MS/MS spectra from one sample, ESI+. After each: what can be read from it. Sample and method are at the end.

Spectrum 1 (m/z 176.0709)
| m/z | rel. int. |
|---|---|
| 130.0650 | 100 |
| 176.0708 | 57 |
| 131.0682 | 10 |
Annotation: [M+H]+ of C10H9NO2; a weak lead is Indole-3-acetic acid, O=C(O)Cc1c[nH]c2ccccc12 or something close to it. Retention 3.6 min.
Chance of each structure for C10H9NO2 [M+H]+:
  31% Indole-3-acetic acid, O=C(O)Cc1c[nH]c2ccccc12
  69% something else
Fragment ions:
  130.0650 = C9H8N+ (CH2O2 lost)
  176.0708 = C10H10NO2+ (precursor)

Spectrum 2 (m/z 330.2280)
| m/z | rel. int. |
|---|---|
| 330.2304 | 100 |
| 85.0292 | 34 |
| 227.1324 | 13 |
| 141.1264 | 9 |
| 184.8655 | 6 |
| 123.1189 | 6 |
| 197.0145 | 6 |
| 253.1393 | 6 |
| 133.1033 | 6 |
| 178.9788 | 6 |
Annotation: Tentative composition C17H32NO5+. Retention 3.8 min.

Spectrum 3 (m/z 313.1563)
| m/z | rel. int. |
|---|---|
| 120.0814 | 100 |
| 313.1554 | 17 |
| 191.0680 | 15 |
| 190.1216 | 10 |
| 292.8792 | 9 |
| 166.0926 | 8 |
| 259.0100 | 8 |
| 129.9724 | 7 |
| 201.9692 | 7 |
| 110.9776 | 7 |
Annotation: [M+H]+ of C18H20N2O3; a weak lead is Phe-Phe, NC(Cc1ccccc1)C(=O)NC(Cc1ccccc1)C(=O)O or something close to it. Class: Carboxylic acids and derivatives. Retention 3.3 min.
Chance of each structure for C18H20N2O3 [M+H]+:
  56% Phe-Phe, NC(Cc1ccccc1)C(=O)NC(Cc1ccccc1)C(=O)O
  44% something else
Fragment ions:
  120.0814 = C8H10N+
  313.1554 = C18H21N2O3+ (precursor)

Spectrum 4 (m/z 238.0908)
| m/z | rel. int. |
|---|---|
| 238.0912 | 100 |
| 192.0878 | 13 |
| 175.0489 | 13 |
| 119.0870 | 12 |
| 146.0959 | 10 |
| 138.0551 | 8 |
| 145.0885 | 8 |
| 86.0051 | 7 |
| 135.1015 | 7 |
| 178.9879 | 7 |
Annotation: Ion formula C12H16NO2S+; adduct and structure open. A better scan would help confirm this. Retention 3.7 min.

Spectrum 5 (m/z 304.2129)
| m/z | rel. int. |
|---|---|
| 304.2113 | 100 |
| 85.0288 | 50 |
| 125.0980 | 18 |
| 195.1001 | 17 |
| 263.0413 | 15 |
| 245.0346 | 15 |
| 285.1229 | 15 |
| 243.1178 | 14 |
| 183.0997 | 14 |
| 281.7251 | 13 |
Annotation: Ion formula C15H30NO5+; adduct and structure open. A better scan would help confirm this. Retention 3.3 min.

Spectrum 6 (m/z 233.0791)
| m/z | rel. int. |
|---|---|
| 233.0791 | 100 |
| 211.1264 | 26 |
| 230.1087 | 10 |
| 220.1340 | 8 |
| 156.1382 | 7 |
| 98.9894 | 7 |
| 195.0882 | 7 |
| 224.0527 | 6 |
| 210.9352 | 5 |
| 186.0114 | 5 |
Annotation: Tentative composition C11H14NaO4+. This ion alone may not settle the call. Retention 3.9 min.

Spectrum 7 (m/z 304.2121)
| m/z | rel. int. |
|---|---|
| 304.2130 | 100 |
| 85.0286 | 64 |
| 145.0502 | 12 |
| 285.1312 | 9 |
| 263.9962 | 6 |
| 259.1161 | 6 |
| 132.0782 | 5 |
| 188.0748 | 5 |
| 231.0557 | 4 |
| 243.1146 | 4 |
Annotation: Tentative composition C15H30NO5+. Retention 3.3 min.
Fragment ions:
  85.0286 = C4H5O2+
  145.0502 = C6H9O4+
  304.2130 = C15H30NO5+ (precursor)

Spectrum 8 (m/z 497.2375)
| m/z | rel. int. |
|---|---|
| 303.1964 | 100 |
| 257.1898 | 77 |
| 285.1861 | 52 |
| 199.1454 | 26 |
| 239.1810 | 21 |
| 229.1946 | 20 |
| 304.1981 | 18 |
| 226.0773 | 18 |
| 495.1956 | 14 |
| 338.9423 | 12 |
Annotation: Tentative composition C25H37O10+. Retention 4.0 min.
Fragment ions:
  239.1810 = C18H23+
  257.1898 = C18H25O+
  285.1861 = C19H25O2+
  303.1964 = C19H27O3+

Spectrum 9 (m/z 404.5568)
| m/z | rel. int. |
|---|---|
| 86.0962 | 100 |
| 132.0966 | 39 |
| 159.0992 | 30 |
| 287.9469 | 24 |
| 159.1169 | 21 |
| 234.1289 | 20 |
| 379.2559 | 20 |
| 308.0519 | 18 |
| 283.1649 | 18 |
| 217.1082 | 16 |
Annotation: Fragments with one fitting formula: 159.1169 C12H15+, 86.0962 C5H12N+. Commonly read as 86.0962 (leucine or isoleucine immonium), though other structures fit. Formula: undetermined. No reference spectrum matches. Retention 3.8 min.

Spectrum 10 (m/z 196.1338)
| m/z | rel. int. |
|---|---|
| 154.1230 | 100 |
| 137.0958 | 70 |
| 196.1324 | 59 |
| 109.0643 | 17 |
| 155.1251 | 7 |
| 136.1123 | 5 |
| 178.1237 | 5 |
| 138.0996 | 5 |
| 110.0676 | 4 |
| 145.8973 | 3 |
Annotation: Neutral losses: C2H2O to 154.1230. Candidate ion formulas, none certain: C11H18NO2+ 0.92. The first would be C11H17NO2 as [M+H]+. Under C11H18NO2+: fragments: 178.1237 C11H16NO+, 154.1230 C9H16NO+, 137.0958 C9H13O+, 136.1123 C9H14N+, 109.0643 C7H9O+. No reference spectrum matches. Retention 3.3 min.

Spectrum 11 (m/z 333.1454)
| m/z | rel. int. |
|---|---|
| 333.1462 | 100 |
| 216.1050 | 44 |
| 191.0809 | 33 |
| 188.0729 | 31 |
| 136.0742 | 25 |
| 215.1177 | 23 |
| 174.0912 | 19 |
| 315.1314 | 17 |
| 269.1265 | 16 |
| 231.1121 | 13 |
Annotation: Ion formula C17H21N2O5+; adduct and structure open. A better scan would help confirm this. Retention 4.0 min.

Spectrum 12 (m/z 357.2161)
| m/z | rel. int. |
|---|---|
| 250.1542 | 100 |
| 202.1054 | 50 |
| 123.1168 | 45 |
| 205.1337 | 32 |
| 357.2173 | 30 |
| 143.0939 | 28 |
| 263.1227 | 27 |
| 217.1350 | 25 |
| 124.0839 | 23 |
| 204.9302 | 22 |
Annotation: Fragments with one fitting formula: 123.1168 C9H15+. Formula: undetermined. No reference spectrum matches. Retention 3.7 min.

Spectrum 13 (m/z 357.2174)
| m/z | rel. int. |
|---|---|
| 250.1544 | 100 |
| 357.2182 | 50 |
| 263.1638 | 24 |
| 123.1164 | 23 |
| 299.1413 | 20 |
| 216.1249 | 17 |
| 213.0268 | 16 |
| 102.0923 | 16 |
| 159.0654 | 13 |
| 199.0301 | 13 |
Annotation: Fragments with one fitting formula: 102.0923 C5H12NO+. Formula: undetermined. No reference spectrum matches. Retention 3.6 min.

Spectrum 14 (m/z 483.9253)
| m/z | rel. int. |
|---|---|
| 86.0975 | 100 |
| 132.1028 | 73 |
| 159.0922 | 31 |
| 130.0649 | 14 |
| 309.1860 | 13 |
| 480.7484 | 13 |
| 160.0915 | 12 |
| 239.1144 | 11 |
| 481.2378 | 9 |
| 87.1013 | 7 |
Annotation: Fragments with one fitting formula: 159.0922 C10H11N2+, 132.1028 C6H14NO2+, 130.0649 C9H8N+, 86.0975 C5H12N+. Commonly read as 159.0922 (tryptophan immonium), 86.0975 (leucine or isoleucine immonium), though other structures fit. Formula: undetermined. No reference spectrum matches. Retention 3.4 min.

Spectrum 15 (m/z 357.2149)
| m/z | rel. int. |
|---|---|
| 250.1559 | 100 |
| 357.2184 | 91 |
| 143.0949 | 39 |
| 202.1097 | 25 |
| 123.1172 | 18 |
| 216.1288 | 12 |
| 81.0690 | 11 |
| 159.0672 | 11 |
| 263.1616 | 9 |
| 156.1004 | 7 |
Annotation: Fragments with one fitting formula: 123.1172 C9H15+. Formula: undetermined. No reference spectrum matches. Retention 3.6 min.

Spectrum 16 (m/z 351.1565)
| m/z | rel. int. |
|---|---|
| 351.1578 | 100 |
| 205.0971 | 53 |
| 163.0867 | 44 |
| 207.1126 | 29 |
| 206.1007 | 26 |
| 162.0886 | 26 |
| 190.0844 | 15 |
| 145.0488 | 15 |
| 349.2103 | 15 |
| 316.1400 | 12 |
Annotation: Tentative composition C17H23N2O6+. A better scan would help confirm this. Retention 3.8 min.

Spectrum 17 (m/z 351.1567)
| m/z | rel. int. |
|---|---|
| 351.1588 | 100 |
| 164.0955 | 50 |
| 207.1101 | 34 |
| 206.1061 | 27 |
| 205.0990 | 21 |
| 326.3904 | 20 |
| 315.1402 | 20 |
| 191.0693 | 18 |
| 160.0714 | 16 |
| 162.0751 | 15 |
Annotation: Tentative composition C17H23N2O6+. A better scan would help confirm this. Retention 3.7 min.

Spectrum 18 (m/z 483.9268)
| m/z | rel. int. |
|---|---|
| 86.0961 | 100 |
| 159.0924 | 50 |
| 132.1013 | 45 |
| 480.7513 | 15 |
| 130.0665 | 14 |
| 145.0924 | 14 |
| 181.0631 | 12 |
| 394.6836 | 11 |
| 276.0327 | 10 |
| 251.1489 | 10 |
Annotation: Fragments with one fitting formula: 159.0924 C10H11N2+, 130.0665 C9H8N+, 86.0961 C5H12N+. Commonly read as 159.0924 (tryptophan immonium), 86.0961 (leucine or isoleucine immonium), though other structures fit. Formula: undetermined. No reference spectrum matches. Retention 3.5 min.

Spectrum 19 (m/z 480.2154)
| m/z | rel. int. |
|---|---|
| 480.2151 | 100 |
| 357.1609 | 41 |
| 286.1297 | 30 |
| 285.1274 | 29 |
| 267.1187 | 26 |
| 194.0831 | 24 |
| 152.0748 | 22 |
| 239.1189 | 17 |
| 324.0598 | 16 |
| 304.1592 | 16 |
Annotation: Candidate ion formulas, none certain: C23H34N3O6S+ 0.20. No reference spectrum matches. Retention 3.3 min.

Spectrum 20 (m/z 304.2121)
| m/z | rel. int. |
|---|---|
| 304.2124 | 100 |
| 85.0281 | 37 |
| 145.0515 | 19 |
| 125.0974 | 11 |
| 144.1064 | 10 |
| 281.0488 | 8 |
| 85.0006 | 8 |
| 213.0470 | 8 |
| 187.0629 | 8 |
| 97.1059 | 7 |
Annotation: Tentative composition C15H30NO5+. Retention 3.3 min.

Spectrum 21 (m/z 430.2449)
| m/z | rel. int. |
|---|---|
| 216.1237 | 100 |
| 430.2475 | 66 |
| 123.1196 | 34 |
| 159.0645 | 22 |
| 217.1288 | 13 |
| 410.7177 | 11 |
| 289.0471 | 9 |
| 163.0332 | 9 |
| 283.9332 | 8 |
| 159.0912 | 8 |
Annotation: Tentative composition C21H36NO8+. A better scan would help confirm this. Retention 3.5 min.
Fragment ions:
  216.1237 = C10H18NO4+
  430.2475 = C21H36NO8+ (precursor)

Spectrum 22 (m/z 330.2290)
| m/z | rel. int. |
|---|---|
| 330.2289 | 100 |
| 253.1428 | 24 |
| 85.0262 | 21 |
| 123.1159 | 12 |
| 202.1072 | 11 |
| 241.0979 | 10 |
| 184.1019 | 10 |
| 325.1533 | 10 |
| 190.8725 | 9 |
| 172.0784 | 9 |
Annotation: Tentative composition C17H32NO5+. A better scan would help confirm this. Retention 3.9 min.

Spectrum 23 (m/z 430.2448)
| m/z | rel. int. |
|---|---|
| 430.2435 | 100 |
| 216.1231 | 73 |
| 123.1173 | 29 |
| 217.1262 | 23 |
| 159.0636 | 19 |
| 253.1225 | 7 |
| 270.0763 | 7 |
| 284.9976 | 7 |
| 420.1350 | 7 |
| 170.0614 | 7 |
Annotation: Likely COC(=O)CCC(=O)OCCN1C(C)(C)CC(OC(=O)CCC(=O)OC)CC1(C)C (C21H35NO8, [M+H]+). A better scan would help confirm this. Retention 3.4 min.
Chance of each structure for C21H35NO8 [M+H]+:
  72% COC(=O)CCC(=O)OCCN1C(C)(C)CC(OC(=O)CCC(=O)OC)CC1(C)C
  28% something else
Fragment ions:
  123.1173 = C9H15+
  170.0614 = C11H8NO+
  216.1231 = C10H18NO4+
  430.2435 = C21H36NO8+ (precursor)

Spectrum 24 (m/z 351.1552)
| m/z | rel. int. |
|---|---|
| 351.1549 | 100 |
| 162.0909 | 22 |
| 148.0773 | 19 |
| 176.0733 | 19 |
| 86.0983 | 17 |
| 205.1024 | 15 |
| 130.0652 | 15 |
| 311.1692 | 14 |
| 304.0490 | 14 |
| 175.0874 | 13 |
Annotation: Tentative composition C17H23N2O6+. A better scan would help confirm this. Retention 3.6 min.

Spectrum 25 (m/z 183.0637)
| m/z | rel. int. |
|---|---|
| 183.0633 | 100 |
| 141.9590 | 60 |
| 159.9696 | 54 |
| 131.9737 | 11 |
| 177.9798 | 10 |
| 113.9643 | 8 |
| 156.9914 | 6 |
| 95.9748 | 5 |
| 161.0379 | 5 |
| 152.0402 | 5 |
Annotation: Reads as inorganic or metal-containing ion. A better scan would help confirm this. Retention 3.3 min.

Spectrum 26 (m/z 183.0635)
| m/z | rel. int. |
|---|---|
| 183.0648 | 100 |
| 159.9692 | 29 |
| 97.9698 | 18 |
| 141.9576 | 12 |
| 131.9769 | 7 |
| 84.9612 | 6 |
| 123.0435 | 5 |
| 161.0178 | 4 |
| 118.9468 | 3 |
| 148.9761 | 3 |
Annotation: Reads as inorganic or metal-containing ion. A better scan would help confirm this. Retention 3.3 min.

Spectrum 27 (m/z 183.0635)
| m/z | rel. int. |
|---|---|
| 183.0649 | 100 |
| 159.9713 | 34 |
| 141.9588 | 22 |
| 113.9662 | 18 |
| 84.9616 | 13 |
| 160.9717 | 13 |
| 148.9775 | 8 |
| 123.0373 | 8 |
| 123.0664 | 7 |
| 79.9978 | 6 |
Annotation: Reads as inorganic or metal-containing ion. A better scan would help confirm this. Retention 3.3 min.

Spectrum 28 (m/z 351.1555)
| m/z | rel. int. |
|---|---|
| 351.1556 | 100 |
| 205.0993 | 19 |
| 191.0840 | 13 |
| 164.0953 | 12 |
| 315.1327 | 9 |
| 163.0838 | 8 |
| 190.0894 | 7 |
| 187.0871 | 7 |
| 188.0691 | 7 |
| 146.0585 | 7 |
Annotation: Tentative composition C17H23N2O6+. A better scan would help confirm this. Retention 3.8 min.

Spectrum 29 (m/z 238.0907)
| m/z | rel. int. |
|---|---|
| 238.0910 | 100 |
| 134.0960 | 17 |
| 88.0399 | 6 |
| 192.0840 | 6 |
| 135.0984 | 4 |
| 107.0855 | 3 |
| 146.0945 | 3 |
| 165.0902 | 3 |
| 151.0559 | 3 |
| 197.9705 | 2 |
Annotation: Ion formula C12H16NO2S+; adduct and structure open. A better scan would help confirm this. Retention 3.8 min.

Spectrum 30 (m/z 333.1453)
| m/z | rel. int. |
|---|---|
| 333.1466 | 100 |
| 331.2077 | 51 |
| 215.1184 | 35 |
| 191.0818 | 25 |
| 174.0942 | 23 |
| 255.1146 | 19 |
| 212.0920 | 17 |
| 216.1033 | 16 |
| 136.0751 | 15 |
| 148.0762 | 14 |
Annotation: Likely formula C17H20N2O5 ([M+H]+, ion C17H21N2O5+). A better scan would help confirm this. Retention 4.0 min.
Fragment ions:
  148.0762 = C9H10NO+
  191.0818 = C10H11N2O2+
  212.0920 = C10H14NO4+
  215.1184 = C13H15N2O+
  216.1033 = C13H14NO2+
  255.1146 = C15H15N2O2+ (C2H6O3 lost)
  333.1466 = C17H21N2O5+ (precursor)

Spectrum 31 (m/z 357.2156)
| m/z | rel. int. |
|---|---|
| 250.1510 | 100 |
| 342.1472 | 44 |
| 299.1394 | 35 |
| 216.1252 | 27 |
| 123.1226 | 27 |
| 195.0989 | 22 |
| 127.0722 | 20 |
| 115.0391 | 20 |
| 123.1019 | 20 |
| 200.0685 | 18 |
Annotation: Fragments with one fitting formula: 115.0391 C5H7O3+. Formula: undetermined. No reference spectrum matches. Retention 3.6 min.

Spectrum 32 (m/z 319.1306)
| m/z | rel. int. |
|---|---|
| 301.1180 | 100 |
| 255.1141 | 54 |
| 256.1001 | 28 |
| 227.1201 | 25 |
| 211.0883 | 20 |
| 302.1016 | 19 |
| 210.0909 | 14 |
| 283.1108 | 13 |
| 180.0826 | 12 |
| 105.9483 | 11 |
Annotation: Likely formula C16H18N2O5 ([M+H]+, ion C16H19N2O5+). A better scan would help confirm this. Retention 3.8 min.
Fragment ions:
  180.0826 = C13H10N+
  210.0909 = C11H14O4+•
  211.0883 = C13H11N2O+
  227.1201 = C14H15N2O+ (C2H4O4 lost)
  255.1141 = C15H15N2O2+ (CH2O2 + H2O lost)
  283.1108 = C16H15N2O3+ (2 H2O lost)
  301.1180 = C16H17N2O4+ (H2O lost)

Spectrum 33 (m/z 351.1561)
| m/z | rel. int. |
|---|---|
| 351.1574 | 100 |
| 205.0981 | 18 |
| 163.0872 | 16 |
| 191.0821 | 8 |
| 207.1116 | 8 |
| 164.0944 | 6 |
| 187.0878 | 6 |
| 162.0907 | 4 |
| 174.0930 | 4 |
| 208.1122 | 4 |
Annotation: Tentative composition C17H23N2O6+. A better scan would help confirm this. Retention 3.8 min.
Fragment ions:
  163.0872 = C9H11N2O+
  164.0944 = C9H12N2O+•
  174.0930 = C11H12NO+
  187.0878 = C11H11N2O+
  191.0821 = C10H11N2O2+
  205.0981 = C11H13N2O2+
  351.1574 = C17H23N2O6+ (precursor)

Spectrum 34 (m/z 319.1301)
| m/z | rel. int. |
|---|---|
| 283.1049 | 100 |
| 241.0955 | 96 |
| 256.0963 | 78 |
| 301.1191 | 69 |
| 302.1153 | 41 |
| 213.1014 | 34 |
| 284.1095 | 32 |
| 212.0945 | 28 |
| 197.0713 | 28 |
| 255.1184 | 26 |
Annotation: Tentative composition C16H19N2O5+. Retention 3.6 min.

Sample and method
Organism or sample type: Homo sapiens
Instrument: maXis 4G
Study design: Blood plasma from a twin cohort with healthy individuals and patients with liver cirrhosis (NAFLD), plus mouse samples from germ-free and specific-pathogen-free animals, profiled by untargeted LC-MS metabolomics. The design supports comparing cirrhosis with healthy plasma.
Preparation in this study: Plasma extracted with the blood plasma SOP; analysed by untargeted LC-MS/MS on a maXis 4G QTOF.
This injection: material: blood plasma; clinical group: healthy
Title: Nobel twin study blood plasma
